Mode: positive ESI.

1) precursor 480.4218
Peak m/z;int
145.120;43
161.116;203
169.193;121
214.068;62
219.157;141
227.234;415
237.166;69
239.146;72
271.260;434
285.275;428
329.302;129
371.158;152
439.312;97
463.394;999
Mass differences fit NH3 to 463.394. Small ions: 169.193 C12H25+, 161.116 C8H17O3+. RT 693 s.

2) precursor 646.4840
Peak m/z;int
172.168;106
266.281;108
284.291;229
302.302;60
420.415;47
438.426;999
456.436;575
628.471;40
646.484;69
Ranked ion formulas (unconfirmed): C35H68NO9+ (score 0.57, explains 100%). The first would be C35H67NO9 as [M+H]+. If C35H68NO9+: assigned ions: 628.471 C35H66NO8+, 456.436 C28H58NO3+, 438.426 C28H56NO2+, 420.415 C28H54NO+, 302.302 C18H40NO2+, 284.291 C18H38NO+, 266.281 C18H36N+, 172.168 C10H22NO+. RT 711 s.

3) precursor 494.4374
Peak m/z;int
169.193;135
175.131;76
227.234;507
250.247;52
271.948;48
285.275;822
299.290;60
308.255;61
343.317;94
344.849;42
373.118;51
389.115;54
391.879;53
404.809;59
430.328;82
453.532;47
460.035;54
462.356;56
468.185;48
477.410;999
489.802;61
Mass differences fit NH3 to 477.410. Small ions: 169.193 C12H25+. RT 718 s.

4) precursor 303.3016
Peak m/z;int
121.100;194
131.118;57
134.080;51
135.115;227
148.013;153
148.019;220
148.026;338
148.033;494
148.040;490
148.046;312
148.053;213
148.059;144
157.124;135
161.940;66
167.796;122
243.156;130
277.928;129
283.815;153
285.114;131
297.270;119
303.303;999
The ion is C22H39+. Possibly formed in the source. Some main peaks are unassigned, so the spectrum may be mixed. RT 730 s.

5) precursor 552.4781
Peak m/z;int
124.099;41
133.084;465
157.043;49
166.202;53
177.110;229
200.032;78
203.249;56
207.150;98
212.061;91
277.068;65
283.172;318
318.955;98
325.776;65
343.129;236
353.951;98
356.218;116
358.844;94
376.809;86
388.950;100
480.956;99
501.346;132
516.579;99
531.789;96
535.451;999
Likely formula C30H62O7 ([M+NH4]+, ion C30H66NO7+). (p = 0.74). RT 767 s.
Structure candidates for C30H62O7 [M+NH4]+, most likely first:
  CCCCCCCCCCCCCCCCCCOCCOCCOCCOCCOCCOCCO, p=46%
  CCCCCCCCCCOCCOCCOCCOCCOCCOCCOCCCCCCCC, p=5%
  none of these, p=49%
Fragment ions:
  m/z 535.451 C30H63O7+ loss of NH3
  m/z 283.172 C12H27O7+

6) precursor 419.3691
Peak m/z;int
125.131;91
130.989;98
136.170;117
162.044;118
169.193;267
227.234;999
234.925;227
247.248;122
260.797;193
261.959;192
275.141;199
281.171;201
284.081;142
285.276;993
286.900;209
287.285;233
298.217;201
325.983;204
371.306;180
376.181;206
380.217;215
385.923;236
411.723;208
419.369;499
Small ions: 169.193 C12H25+, 125.131 C9H17+. RT 701 s.

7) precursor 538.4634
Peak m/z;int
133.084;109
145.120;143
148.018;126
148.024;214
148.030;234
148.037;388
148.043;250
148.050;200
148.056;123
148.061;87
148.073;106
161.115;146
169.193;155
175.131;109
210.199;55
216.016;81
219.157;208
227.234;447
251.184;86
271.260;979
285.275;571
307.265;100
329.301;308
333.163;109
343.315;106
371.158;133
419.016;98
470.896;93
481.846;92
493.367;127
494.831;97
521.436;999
Mass differences fit NH3 to 521.436. Small ions: 169.193 C12H25+, 161.115 C8H17O3+, 148.037 C8H6NO2+, 145.120 C8H17O2+, 133.084 C6H13O3+. RT 709 s.

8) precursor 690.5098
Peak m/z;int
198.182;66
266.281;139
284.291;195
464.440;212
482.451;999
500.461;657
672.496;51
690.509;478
Likely the lipid HexCer 31:1;O4 (C37H71NO10, [M+H]+). (p = 0.77). RT 718 s.
Fragment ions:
  m/z 690.509 C37H72NO10+ (precursor)
  m/z 672.496 C37H70NO9+ loss of H2O
  m/z 500.461 C30H62NO4+
  m/z 482.451 C30H60NO3+
  m/z 464.440 C30H58NO2+
  m/z 284.291 C18H38NO+
  m/z 266.281 C18H36N+
  m/z 198.182 C12H24NO+

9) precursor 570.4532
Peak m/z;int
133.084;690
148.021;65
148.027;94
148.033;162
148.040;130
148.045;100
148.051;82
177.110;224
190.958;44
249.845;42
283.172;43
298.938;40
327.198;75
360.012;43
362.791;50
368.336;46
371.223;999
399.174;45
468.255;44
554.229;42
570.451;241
Tentative composition C29H64NO9+. A better scan would help confirm this. (p = 0.60). RT 747 s.
Structure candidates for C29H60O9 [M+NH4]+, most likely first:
  CCCCCCCCCCCC(C)OCCOCCOCCOCCOCCOCCOCCOCCO, p=13%
  CCCCCCCCCCCCCOCCOCCOCCOCCOCCOCCOCCOCCO, p=3%
  none of these, p=84%
Fragment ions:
  m/z 570.451 C29H64NO9+ (precursor)
  m/z 371.223 C16H35O9+
  m/z 327.198 C14H31O8+
  m/z 283.172 C12H27O7+
  m/z 177.110 C8H17O4+
  m/z 133.084 C6H13O3+

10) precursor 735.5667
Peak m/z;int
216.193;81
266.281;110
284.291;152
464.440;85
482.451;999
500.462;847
Ranked ion formulas (unconfirmed): C39H79N2O10+ (score 0.48, explains 90%). RT 754 s.

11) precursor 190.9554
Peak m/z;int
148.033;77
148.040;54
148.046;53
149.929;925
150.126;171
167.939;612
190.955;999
Likely inorganic or metal-containing ion. (p = 0.80). RT 703 s.

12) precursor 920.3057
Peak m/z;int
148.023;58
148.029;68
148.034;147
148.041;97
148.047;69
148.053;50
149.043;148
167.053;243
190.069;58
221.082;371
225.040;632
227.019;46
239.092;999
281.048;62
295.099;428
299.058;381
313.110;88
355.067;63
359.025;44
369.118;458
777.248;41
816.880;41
Likely siloxane background ion. (p = 0.95). RT 748 s.

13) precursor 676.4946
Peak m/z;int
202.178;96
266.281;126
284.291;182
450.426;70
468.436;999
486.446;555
Ranked ion formulas (unconfirmed): C36H70NO10+ (score 0.39, explains 97%). RT 724 s.

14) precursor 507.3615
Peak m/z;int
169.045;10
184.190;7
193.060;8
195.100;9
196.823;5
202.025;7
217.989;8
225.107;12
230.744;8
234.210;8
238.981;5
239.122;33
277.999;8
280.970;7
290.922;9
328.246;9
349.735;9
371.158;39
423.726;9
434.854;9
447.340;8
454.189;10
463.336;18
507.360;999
Tentative composition C28H52NaO6+. Another ion of the same compound would help confirm this. RT 708 s.

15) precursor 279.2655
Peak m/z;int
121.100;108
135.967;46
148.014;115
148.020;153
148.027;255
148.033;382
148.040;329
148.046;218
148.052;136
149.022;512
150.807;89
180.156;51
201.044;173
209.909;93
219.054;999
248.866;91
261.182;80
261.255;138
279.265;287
The ion is C19H35O+. A better scan would help confirm this. RT 695 s.

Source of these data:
Mass spectrometer: Orbitrap Fusion
Preparation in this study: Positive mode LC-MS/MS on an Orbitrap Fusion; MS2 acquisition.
Method: positive mode, MS2, Orbitrap Fusion
Study: DOM Interlab-LCMS 2021 - lab20
Keywords: Marine DOM, algal extracts, interlab study
